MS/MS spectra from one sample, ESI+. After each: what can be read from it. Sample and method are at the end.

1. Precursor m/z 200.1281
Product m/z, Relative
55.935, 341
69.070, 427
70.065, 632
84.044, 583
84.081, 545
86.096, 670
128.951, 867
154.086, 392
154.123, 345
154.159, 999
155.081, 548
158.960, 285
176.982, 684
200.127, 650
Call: Ion formula C10H18NO3+; adduct and structure open. This scan alone may not settle the call. Estimated probability 0.97. RT = 1.1 min.
Annotated peaks: m/z 69.070 C5H9+ (loss of C5H9NO3); m/z 70.065 C4H8N+ (loss of C6H10O3); m/z 84.044 C4H6NO+ (loss of C6H12O2); m/z 84.081 C5H10N+ (loss of C5H8O3); m/z 86.096 C5H12N+ (loss of C5H6O3); m/z 154.086 C8H12NO2+ (loss of C2H6O); m/z 154.123 C9H16NO+ (loss of CH2O2); m/z 200.127 precursor

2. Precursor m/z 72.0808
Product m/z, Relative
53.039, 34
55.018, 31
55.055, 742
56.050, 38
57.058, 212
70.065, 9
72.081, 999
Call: Ion formula C4H10N+; adduct and structure open. Possibly formed in the source. Estimated probability 1.00. RT = 1.1 min.
Annotated peaks: m/z 55.055 C4H7+ (loss of NH3); m/z 56.050 C3H6N+ (loss of CH4); m/z 72.081 precursor

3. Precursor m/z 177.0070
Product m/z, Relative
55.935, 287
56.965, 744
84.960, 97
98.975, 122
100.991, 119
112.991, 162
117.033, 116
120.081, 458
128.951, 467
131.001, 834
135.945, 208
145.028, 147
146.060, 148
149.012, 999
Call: Likely inorganic or metal-containing ion. Estimated probability 0.80. RT = 1.1 min

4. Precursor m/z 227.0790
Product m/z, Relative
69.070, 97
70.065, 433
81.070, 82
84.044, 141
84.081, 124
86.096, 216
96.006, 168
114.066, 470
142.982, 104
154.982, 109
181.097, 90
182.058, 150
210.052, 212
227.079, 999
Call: Best ion formula, uncertain: C11H12N2NaO2+. This spectrum alone may not be enough to confirm it. Estimated probability 0.83. RT = 1.2 min.
Annotated peaks: m/z 69.070 C5H9+ (loss of C6H3N2NaO2); m/z 70.065 C4H8N+ (loss of C7H4NNaO2); m/z 81.070 C6H9+ (loss of C5H3N2NaO2); m/z 84.044 C4H6NO+ (loss of C7H6NNaO); m/z 84.081 C5H10N+ (loss of C6H2NNaO2); m/z 96.006 C2H3NNaO2+ (loss of C9H9N); m/z 182.058 C10H9NNaO+ (loss of CH3NO); m/z 210.052 C11H9NNaO2+ (loss of NH3); m/z 227.079 precursor
Structure candidates for C11H12N2O2 [M+Na]+, most likely first: Tryptophan, NC(Cc1c[nH]c2ccccc12)C(=O)O: 0.22; something else: 0.78

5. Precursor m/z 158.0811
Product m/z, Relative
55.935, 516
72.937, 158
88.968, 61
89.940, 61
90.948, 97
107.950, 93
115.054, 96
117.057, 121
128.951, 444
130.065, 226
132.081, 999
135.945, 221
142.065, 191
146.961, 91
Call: Best ion formula, uncertain: C7H12NO3+. Some main peaks are unassigned, so the spectrum may be mixed. RT = 1.2 min

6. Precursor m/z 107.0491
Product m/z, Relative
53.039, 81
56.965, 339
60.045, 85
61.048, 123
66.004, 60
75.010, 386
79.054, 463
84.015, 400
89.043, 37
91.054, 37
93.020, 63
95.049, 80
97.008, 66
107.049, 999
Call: Ion formula C7H7O+; adduct and structure open. RT = 1.2 min

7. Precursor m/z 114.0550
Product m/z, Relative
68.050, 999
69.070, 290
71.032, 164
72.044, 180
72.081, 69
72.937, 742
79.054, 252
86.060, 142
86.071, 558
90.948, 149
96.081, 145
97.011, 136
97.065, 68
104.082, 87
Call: C5H8NO2+; most likely C5H7NO2 as [M+H]+. No structure assigned. RT = 1.2 min

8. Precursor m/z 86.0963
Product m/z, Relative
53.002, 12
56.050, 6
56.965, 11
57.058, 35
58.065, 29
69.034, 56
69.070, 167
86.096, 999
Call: C5H12N+; most likely C5H11N as [M+H]+. No structure assigned. Estimated probability 0.80. RT = 1.2 min.
Annotated peaks: m/z 58.065 C3H8N+ (loss of C2H4); m/z 69.070 C5H9+ (loss of NH3); m/z 86.096 precursor
Structure candidates for C5H11N [M+H]+, most likely first: pentan-2-imine, CCCC(C)=N: 0.05; Piperidine, C1CCNCC1: 0.05; something else: 0.90

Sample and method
Source: Mus musculus
MS platform: Q Exactive
This injection: treatment: uninfected control; distance from anus: 25 cm; time: 12 days post infection; method: C8 reverse phase, positive mode, Q Exactive ddMS2; setting: jejunum; health: healthy; material: small intestine tissue
Title: Mice GIMap Small-Intestine Positive
